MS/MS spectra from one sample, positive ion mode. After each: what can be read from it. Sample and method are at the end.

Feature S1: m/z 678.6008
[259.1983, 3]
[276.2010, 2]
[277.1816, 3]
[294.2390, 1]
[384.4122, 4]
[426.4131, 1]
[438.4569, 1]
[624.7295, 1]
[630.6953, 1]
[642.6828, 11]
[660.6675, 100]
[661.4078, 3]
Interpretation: Ion formula probably C42H80NO5+. A better scan would help confirm this. Some main peaks are unassigned, so the spectrum may be mixed. Eluted at 24.4 min.

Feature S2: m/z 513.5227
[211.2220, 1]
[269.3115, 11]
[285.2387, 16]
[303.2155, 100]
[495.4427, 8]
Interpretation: Composition C33H69O3+; not identified further. A better scan would help confirm this. Some main peaks are unassigned, so the spectrum may be mixed. Eluted at 24.5 min.

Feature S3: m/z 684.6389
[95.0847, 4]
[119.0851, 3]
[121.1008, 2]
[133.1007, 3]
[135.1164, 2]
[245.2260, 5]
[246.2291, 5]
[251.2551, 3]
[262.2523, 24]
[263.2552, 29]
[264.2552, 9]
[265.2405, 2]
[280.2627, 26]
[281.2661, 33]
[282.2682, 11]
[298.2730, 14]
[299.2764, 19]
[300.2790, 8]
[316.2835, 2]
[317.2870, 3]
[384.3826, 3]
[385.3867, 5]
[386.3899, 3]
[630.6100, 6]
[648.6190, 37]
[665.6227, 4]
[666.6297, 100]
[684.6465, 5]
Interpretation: Ion formula probably C42H84NO5+. The selected precursor is its M+2 isotope peak. Eluted at 24.5 min.

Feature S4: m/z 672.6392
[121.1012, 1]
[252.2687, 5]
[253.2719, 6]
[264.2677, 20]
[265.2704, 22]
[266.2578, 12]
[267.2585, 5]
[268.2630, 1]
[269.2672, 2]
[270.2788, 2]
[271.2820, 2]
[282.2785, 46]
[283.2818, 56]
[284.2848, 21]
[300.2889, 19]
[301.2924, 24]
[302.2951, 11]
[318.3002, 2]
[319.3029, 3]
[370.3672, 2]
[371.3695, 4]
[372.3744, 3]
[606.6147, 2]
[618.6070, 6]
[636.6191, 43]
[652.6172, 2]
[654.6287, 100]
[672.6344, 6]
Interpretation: Ion formula probably C41H84NO5+. The selected precursor is its M+2 isotope peak. Eluted at 24.3 min.

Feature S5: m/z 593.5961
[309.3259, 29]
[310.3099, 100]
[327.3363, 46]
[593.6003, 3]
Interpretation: [M+H]+ of C38H76N2O2; probably CCCCCCCCCCCCCCCCCC(=O)NCCNC(=O)CCCCCCCCCCCCCCCCC or a near isomer. (p = 0.75). Eluted at 24.4 min.
Assigned peaks: 309.3259 C20H41N2+ | 310.3099 C20H40NO+ | 327.3363 C20H43N2O+ | 593.6003 precursor
Candidates for C38H76N2O2 [M+H]+, with the chance of each: CCCCCCCCCCCCCCCCCC(=O)NCCNC(=O)CCCCCCCCCCCCCCCCC: 75% | not listed: 25%

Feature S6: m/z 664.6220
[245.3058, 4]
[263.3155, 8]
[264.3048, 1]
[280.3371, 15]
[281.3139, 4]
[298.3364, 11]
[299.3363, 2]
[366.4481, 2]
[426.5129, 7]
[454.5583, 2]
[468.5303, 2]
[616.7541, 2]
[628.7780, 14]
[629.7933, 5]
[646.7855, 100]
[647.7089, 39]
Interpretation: Composition C42H82NO4+; not identified further. A better scan would help confirm this. Some main peaks are unassigned, so the spectrum may be mixed. Eluted at 24.4 min.

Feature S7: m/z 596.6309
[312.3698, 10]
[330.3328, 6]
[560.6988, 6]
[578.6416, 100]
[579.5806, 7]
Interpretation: Likely inorganic or metal-containing ion. (p = 0.65). Eluted at 24.5 min.

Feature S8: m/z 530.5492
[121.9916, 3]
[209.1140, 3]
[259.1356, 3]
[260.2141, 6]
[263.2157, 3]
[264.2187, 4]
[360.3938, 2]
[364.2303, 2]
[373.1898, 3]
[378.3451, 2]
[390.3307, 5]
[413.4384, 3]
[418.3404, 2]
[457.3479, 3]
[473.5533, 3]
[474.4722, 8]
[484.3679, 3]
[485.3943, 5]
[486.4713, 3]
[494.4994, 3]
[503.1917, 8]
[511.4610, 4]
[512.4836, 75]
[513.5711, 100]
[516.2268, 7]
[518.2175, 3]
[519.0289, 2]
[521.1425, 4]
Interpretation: Ion formula probably C33H72NO3+. Another ion of the same compound would help confirm this. Some main peaks are unassigned, so the spectrum may be mixed. Eluted at 24.4 min.

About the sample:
Source given for the study: soil microbial community
Acquired on: LTQ Orbitrap Velos Pro
Method: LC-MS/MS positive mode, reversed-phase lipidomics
Time: 10 min after wet-up
Material: arid grassland soil
Treatment: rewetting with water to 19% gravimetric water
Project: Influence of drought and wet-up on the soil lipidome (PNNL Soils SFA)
